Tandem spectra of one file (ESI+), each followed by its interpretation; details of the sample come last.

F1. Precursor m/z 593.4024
111.0789 5 C5H12NaO+
123.0820 5
137.0648 7
147.0370 5
149.0570 5 C7H10NaO2+
193.0473 9 C8H10NaO4+
197.1292 6
213.0760 27 C10H13O5+
213.1245 6 C13H18NaO+
220.0726 5
267.1193 7 C12H20NaO5+
346.2285 7
421.2460 6
479.2655 13
481.2729 32 C24H42NaO8+ loss of C8H16
533.3765 5 C30H54NaO6+ loss of C2H4O2
591.3792 40
593.4004 100 C32H58NaO8+ precursor
Annotation?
Composition C32H58NaO8+; not identified further. A better scan would help confirm this. Estimated probability 0.90. Eluted at 522 s.

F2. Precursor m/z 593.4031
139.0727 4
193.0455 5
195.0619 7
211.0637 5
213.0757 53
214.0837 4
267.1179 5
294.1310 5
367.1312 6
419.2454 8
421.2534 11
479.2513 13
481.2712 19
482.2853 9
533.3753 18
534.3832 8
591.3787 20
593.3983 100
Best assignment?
Tentative composition C32H58NaO8+. A better scan would help confirm this. Eluted at 523 s.

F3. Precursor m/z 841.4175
107.0503 13 C7H7O+
149.0564 14
163.1145 35
205.1214 12 C13H17O2+
219.1752 24 C15H23O+
257.1660 10
310.1345 12
312.9212 8
415.1753 36 C23H27O7+
416.1781 23
563.2286 100 C32H35O9+
564.2284 31
565.2372 10
619.2893 44 C36H43O9+
675.3452 17 C47H47O4+ loss of C2H14O8
675.3785 12
711.2852 10 C41H43O11+ loss of C8H18O
712.2808 13
What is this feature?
[M+H]+ of C49H60O12; best candidate, uncertain: CC(C)(C)c1cc(CCC(=O)OCC(COC(=O)CCc2ccc(O)cc2)(COC(=O)CCc2ccc(O)cc2)COC(=O)CCc2ccc(O)cc2)cc(C(C)(C)C)c1O. Estimated probability 0.60. Eluted at 587 s.
Ranked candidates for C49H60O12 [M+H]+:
  CC(C)(C)c1cc(CCC(=O)OCC(COC(=O)CCc2ccc(O)cc2)(COC(=O)CCc2ccc(O)cc2)COC(=O)CCc2ccc(O)cc2)cc(C(C)(C)C)c1O (0.60)
  none of these (0.40)

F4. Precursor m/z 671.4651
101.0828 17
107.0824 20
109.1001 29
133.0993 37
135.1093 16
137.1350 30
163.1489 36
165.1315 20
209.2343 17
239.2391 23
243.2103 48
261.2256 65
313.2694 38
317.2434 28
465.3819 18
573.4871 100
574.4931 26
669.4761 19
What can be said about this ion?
Ion C37H68O8P+, likely [M+H]+ of C37H67O8P; structure open. Eluted at 556 s.

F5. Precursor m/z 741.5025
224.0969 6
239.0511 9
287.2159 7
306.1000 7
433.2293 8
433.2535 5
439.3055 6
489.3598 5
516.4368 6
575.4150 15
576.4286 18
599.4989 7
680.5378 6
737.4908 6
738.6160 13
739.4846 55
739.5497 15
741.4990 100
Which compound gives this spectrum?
Tentative composition C41H74O9P+. A better scan would help confirm this. Eluted at 577 s.

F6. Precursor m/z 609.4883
107.0929 7
111.0428 11 C6H7O2+
111.0789 7
112.0439 7
163.1079 13
165.0897 100 C10H13O2+
165.1321 7
175.0744 7 C11H11O2+
181.1223 20 C11H17O2+
183.1379 8 C11H19O2+
197.1442 7
383.1374 7
427.3501 9
439.1987 8
495.2653 15
547.2760 9
607.2953 7
607.4842 10
Which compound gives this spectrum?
Tentative composition C40H65O4+. Estimated probability 0.63. Eluted at 578 s.

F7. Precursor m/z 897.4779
163.1085 13
219.1777 17
220.1728 6
415.1789 14 C16H31O12+
457.1866 8 C25H29O8+
546.2106 6
563.2267 100 C32H35O9+
564.2238 23
565.2405 9 C32H37O9+
619.2148 8 C34H35O11+
619.2914 63 C36H43O9+
620.2942 38
621.2944 12
675.3503 30 C40H51O9+
676.3518 15
677.3480 8
711.2828 8 C41H43O11+ loss of C12H26O
767.3395 7 C45H51O11+ loss of C8H18O
Identity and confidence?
Tentative composition C53H69O12+. Estimated probability 0.57. Eluted at 587 s.
Ranked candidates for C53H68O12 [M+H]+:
  CC(C)(C)c1cc(CCC(=O)OCC(COC(=O)CCc2ccc(O)cc2)(COC(=O)CCc2ccc(O)cc2)COC(=O)CCc2cc(C(C)(C)C)c(O)c(C(C)(C)C)c2)ccc1O (in silico) (0.14)
  none of these (0.86)

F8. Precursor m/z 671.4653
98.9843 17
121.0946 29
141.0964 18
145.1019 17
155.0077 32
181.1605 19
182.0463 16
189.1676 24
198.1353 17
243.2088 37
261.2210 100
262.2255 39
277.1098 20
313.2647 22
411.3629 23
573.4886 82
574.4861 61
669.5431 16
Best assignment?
Probably PA 34:3, C37H67O8P, as [M+H]+. Eluted at 557 s.

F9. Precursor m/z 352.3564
97.0959 7
146.9772 5
162.1359 4
163.1479 3
170.1594 5
189.0888 4
194.2041 3
199.9571 3
214.2192 6
224.1772 4
227.0696 8
270.2787 100 C17H36NO+ loss of C6H10
271.2775 15
272.2798 6
313.1725 5
326.8993 3
349.8190 4
352.3560 28 C23H46NO+ precursor
Best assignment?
Tentatively N-cyclohexylheptadecanamide, CCCCCCCCCCCCCCCCC(=O)NC1CCCCC1 or a related isomer (C23H45NO, [M+H]+). A better scan would help confirm this. Estimated probability 0.50. Eluted at 515 s.
Ranked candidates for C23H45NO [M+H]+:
  N-cyclohexylheptadecanamide, CCCCCCCCCCCCCCCCC(=O)NC1CCCCC1 (0.31)
  CCCCCCCCCCCCCCCC(=O)N(C)C1CCCCC1 (in silico) (0.04)
  none of these (0.65)

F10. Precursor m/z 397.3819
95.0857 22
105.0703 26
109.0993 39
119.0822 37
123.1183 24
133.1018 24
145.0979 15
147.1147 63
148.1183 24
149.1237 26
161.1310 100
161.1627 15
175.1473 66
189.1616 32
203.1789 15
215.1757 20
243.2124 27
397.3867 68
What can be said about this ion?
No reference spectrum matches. No confident formula. Fragments with one fitting formula: 133.1018 C10H13+, 105.0703 C8H9+, 95.0857 C7H11+. Eluted at 503 s.

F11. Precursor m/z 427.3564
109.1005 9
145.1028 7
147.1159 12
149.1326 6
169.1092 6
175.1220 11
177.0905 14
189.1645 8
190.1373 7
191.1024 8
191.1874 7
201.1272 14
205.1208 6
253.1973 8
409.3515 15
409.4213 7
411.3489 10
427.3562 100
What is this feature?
Tentative composition C29H47O2+. Eluted at 511 s.

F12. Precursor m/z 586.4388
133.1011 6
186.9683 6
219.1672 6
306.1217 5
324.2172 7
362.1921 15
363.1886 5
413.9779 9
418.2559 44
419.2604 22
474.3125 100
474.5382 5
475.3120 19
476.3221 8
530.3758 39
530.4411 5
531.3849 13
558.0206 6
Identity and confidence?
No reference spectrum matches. No confident formula. Neutral losses: C4H8 to 530.3758. Fragments with one fitting formula: 133.1011 C10H13+. Eluted at 586 s.

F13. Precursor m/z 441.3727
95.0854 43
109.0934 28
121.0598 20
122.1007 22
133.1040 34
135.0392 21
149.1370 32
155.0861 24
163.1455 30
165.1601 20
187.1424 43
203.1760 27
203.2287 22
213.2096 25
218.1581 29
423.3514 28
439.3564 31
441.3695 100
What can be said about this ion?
Tentative composition C30H49O2+. Much of the strong signal is not assigned to this ion. Eluted at 503 s.

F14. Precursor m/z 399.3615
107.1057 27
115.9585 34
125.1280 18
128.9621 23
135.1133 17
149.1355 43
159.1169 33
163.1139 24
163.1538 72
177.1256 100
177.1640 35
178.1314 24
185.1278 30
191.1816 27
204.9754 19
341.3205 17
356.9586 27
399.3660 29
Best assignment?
Tentative composition C28H47O+. Much of the strong signal is not assigned to this ion. Eluted at 579 s.

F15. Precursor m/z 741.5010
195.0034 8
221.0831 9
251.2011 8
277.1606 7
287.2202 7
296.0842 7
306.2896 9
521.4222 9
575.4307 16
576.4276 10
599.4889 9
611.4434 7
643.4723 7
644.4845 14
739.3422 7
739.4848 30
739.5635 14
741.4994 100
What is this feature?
Tentative composition C41H74O9P+. A better scan would help confirm this. Eluted at 578 s.

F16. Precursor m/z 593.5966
131.0834 3
142.9376 5
161.1018 2
193.0969 2
194.0389 3
222.1498 3
283.2879 3
309.3247 7 C20H41N2+
310.3101 100 C20H40NO+
311.3138 29
313.2711 5
314.2893 3
327.3372 19 C20H43N2O+
328.3288 3
355.0644 3
536.2456 3
590.5748 3
591.5095 7
Best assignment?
Ion C38H77N2O2+, likely [M+H]+ of C38H76N2O2; structure open. A better scan would help confirm this. Estimated probability 0.71. Eluted at 571 s.
Ranked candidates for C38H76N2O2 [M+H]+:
  CCCCCCCCCCCCCCCCCC(=O)NCCNC(=O)CCCCCCCCCCCCCCCCC (0.31)
  CC(C)CCCCCCCCCCCCCCC(=O)NCCNC(=O)CCCCCCCCCCCCCCC(C)C (0.05)
  none of these (0.64)

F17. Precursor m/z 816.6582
159.1251 13
173.1255 14
217.1045 13
262.2564 31
263.2296 14
280.2646 87 C18H34NO+
298.2708 37
316.2849 26 C18H38NO3+
356.3506 19 C22H46NO2+
465.7802 12
481.3416 16
618.5770 30 C40H76NO3+ loss of C6H14O7
619.5757 27 C44H75O+ loss of C2H15NO9
636.5926 100 C40H78NO4+ loss of C6H12O6
637.6024 52
654.6039 46 C40H80NO5+ loss of C6H10O5
655.6075 24 C44H79O3+ loss of C2H11NO7
813.1407 12
What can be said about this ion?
Ion C46H90NO10+, likely [M+H]+ of C46H89NO10; structure open. Class: Sphingolipids. Estimated probability 0.84. Eluted at 593 s.

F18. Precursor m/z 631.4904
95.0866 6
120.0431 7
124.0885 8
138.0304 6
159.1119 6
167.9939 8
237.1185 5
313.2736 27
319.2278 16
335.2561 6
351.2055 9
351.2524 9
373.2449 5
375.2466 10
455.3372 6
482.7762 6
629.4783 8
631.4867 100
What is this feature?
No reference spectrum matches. No confident formula. Fragments with one fitting formula: 95.0866 C7H11+. Eluted at 559 s.

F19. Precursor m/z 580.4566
150.0922 19 C9H12NO+
151.1147 8
163.1131 27
164.1125 11
165.1230 10
168.1019 9 C9H14NO2+
190.1278 36
191.1246 13
192.1392 35 C12H18NO+
209.1107 8
218.1153 52
220.0967 13 C12H14NO3+
236.1296 31 C13H18NO3+
237.1299 9
262.1060 18 C14H16NO4+
264.1210 100 C14H18NO4+
265.1270 32
413.3490 8
What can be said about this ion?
Tentative composition C34H62NO6+. Another ion of the same compound would help confirm this. Estimated probability 0.59. Eluted at 534 s.

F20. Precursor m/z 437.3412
109.1004 9 C8H13+
121.1016 10 C9H13+
123.1132 16
135.0816 11 C9H11O+
149.0188 14
149.0588 100 C9H9O2+
149.1234 10
150.0623 12
151.0782 9
161.1294 7
163.0740 26 C10H11O2+
165.0810 9
177.1661 10
185.1312 10 C14H17+
205.1911 18
215.1430 8 C15H19O+
231.1374 10 C15H19O2+
312.3228 8
What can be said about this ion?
Tentative composition C30H45O2+. Estimated probability 0.81. Eluted at 511 s.

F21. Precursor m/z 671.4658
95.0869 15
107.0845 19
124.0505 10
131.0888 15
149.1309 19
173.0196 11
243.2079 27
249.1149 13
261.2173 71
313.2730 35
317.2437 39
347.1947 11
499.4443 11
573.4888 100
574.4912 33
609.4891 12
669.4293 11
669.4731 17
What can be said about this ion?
Ion C37H68O8P+, likely [M+H]+ of C37H67O8P; structure open. Much of the strong signal is not assigned to this ion. Eluted at 558 s.

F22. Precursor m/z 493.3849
101.0102 8
109.0642 11 C7H9O+
112.1239 12
125.0968 9 C8H13O+
155.0676 12 C6H12NaO3+
165.0726 8
236.8613 8
245.8140 8
269.1367 38
318.7929 15
342.3323 6
353.1682 7
363.7874 8
381.2605 100 C20H38NaO5+ loss of C8H16
382.2617 27
462.3422 9
490.2942 9
493.3830 76 C28H54NaO5+ precursor
Identity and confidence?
Ion C28H54NaO5+, likely [M+Na]+ of C28H54O5; structure open. A better scan would help confirm this. Estimated probability 0.78. Eluted at 573 s.
Ranked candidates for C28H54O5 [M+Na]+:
  2-ethylhexyl 6-[6-(2-ethylhexoxy)-6-oxohexoxy]hexanoate, CCCCC(CC)COC(=O)CCCCCOCCCCCC(=O)OCC(CC)CCCC (0.17)
  none of these (0.83)

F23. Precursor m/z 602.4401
121.1036 3
135.1158 4 C10H15+
231.9592 3
235.0928 3 C11H16NaO4+
333.2152 4
360.1772 5 C18H27NNaO5+
376.1697 13 C18H27NNaO6+
378.1898 3 C18H29NNaO6+
379.1978 4
434.2383 6
488.2973 13 C26H43NNaO6+ loss of C8H18
489.3021 8
490.2433 3
490.3113 36 C26H45NNaO6+ loss of C8H16
491.3137 6
581.8950 3
600.4228 29
602.4376 100 C34H61NNaO6+ precursor
Annotation?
Tentative composition C34H61NNaO6+. A better scan would help confirm this. Estimated probability 0.77. Eluted at 532 s.

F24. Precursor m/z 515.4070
96.0870 1
109.1046 2
116.0089 1
121.1040 1
171.0087 1
219.1319 1
246.1165 1
247.0998 1
247.2408 1
309.1042 2
483.3244 2
483.3802 76 C30H52NaO3+ loss of CH4O
483.4501 1
484.3840 36
485.3795 2
487.2029 1
512.5046 2
515.4066 100 C31H56NaO4+ precursor
Best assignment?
[M+Na]+ of C31H56O4; best candidate, uncertain: COC(C)(C)CCCC(C)(O)C1CCC2(C)C1C(O)CC1C3(C)CCC(O)C(C)(C)C3CCC12C. A better scan would help confirm this. Estimated probability 0.66. Eluted at 574 s.
Ranked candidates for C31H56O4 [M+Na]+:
  COC(C)(C)CCCC(C)(O)C1CCC2(C)C1C(O)CC1C3(C)CCC(O)C(C)(C)C3CCC12C (0.66)
  none of these (0.34)

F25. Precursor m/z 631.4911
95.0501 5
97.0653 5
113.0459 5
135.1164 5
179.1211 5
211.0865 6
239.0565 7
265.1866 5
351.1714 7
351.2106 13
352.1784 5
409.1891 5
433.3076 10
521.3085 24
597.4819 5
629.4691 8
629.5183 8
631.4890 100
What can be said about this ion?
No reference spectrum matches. No confident formula. Fragments with one fitting formula: 95.0501 C6H7O+. Eluted at 557 s.

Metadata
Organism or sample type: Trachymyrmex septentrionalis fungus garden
Instrument: maXis
Study design: Fungus garden extracts from Trachymyrmex septentrionalis ant colonies were profiled by LC-MS/MS to test an ion identity networking workflow. The design is observational across colonies, with methanol blanks and a standard mix.
Sample metadata: latitude and longitude as deposited: 34.58 N, 78.45 W; extract: dichloromethane-methanol 2:1; material: fungus garden; method: reverse phase C18, ESI positive, maXis Q-TOF
Project: IIN - Fungus-growing T. septentrionalis Gardens Extracts LC-MS/MS
Keywords: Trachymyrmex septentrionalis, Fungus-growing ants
